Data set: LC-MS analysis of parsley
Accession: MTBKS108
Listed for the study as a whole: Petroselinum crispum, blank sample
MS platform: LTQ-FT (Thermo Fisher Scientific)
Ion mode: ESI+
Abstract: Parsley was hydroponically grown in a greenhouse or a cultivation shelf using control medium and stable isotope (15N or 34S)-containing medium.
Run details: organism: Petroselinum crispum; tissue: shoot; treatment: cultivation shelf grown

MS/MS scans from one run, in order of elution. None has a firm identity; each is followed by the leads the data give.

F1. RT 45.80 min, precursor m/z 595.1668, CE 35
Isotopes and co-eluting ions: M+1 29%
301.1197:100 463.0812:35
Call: The ion is C27H31O15+. A better scan would help confirm this.

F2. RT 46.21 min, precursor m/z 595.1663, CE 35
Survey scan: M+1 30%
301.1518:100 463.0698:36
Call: The ion is C27H31O15+. A better scan would help confirm this.

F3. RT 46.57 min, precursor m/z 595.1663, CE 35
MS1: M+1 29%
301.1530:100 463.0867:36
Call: Best ion formula, uncertain: C27H31O15+. A better scan would help confirm this. Much of the strong signal is not assigned to this ion.

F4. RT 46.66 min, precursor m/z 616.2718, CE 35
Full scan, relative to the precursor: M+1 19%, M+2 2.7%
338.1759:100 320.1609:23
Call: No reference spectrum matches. Ranked ion formulas (unconfirmed): C25H47NO14P+ (100% of fragment height); C30H43NNaO11+ (100% of fragment height). Top candidate: [M+H]+ of C25H46NO14P. If C25H47NO14P+: fragment formulas: 338.1759 C21H24NO3+, 320.1609 C14H27NO5P+.

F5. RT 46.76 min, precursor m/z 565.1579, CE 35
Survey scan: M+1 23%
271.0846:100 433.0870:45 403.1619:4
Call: Best ion formula, uncertain: C26H29O14+. A better scan would help confirm this. Much of the strong signal is not assigned to this ion.

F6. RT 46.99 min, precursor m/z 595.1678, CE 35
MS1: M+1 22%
301.1120:100[C10H21O10+] 463.0970:39 433.2454:3
Call: The ion is C27H31O15+. A better scan would help confirm this.

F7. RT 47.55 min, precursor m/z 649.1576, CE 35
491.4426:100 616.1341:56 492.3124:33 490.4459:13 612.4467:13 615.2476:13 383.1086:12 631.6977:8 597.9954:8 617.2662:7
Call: Best ion formula, uncertain: C29H35Cl2N6O3S2+. Much of the strong signal is not assigned to this ion.

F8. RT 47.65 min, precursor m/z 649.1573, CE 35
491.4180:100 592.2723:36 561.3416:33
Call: Best ion formula, uncertain: C29H35Cl2N6O3S2+. A better scan would help confirm this. Much of the strong signal is not assigned to this ion.

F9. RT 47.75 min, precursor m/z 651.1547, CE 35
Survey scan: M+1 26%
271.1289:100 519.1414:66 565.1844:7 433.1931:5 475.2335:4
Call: Best ion formula, uncertain: C29H31O17+. A better scan would help confirm this. Much of the strong signal is not assigned to this ion.

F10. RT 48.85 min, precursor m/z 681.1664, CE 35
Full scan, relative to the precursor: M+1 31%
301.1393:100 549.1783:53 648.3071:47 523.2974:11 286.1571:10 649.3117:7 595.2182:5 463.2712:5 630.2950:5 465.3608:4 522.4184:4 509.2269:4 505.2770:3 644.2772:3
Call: Best ion formula, uncertain: C30H33O18+. A better scan would help confirm this. Much of the strong signal is not assigned to this ion.

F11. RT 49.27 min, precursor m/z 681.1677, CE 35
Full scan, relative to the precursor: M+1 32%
301.1639:100[C15H25O6+] 549.1893:59 286.1645:10 595.1087:7[C29H23O14+ (CH10O4 lost)] 463.1478:4 505.2697:3
Call: Likely formula C30H32O18 ([M+H]+, ion C30H33O18+). A better scan would help confirm this.
Candidates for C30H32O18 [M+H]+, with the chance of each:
  Chrysoeriol 7-O-(6''-malonyl-apiosyl-glucoside), COc1cc(-c2cc(=O)c3c(O)cc(OC4OC(COC(=O)CC(=O)O)C(O)C(O)C4OC4OCC(O)(CO)C4O)cc3o2)ccc1O: 10%
  none of these: 90%

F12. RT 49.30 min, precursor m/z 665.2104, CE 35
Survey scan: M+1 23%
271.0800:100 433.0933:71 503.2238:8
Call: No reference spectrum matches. Ranked ion formulas (unconfirmed): C35H34N2NaO10+ (92% of fragment height).

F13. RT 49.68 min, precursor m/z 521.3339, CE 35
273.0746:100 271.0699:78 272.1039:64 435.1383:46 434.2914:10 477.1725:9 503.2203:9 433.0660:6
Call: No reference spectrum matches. Ranked ion formulas (unconfirmed): C25H50N2O7P+ (64% of fragment height). The spectrum may be mixed.

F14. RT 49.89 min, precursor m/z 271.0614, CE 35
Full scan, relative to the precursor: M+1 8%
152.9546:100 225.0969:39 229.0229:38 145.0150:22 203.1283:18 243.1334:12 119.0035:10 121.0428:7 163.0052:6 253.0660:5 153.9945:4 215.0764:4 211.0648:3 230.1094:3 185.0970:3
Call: Best ion formula, uncertain: C15H11O5+. A better scan would help confirm this.

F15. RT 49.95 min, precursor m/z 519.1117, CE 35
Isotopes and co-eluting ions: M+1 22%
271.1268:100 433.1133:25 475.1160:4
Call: Best ion formula, uncertain: C24H23O13+. A better scan would help confirm this. Much of the strong signal is not assigned to this ion.

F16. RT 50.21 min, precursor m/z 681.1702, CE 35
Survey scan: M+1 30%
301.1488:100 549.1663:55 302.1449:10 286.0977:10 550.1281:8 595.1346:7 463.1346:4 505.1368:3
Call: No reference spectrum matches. Ranked ion formulas (unconfirmed): C36H29N2O12+ (94% of fragment height).

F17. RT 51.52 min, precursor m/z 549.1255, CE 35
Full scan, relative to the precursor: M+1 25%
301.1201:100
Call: Best ion formula, uncertain: C25H25O14+. A better scan would help confirm this.

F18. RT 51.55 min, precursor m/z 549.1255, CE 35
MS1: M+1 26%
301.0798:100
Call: Best ion formula, uncertain: C25H25O14+. A better scan would help confirm this. Much of the strong signal is not assigned to this ion.

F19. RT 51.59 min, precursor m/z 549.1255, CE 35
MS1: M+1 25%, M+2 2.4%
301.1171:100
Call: Best ion formula, uncertain: C25H25O14+. A better scan would help confirm this. Much of the strong signal is not assigned to this ion.

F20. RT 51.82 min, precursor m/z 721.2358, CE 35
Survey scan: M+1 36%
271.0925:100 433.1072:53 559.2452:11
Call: Best ion formula, uncertain: C34H41O17+. A better scan would help confirm this. Much of the strong signal is not assigned to this ion.

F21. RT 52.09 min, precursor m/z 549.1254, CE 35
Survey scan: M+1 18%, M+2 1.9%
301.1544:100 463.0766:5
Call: Best ion formula, uncertain: C25H25O14+. A better scan would help confirm this. Much of the strong signal is not assigned to this ion.

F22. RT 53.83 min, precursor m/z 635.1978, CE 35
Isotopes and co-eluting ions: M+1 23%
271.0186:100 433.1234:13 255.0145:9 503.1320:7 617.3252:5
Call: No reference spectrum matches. Ranked ion formulas (unconfirmed): C22H41N2O15P2+ (83% of fragment height).
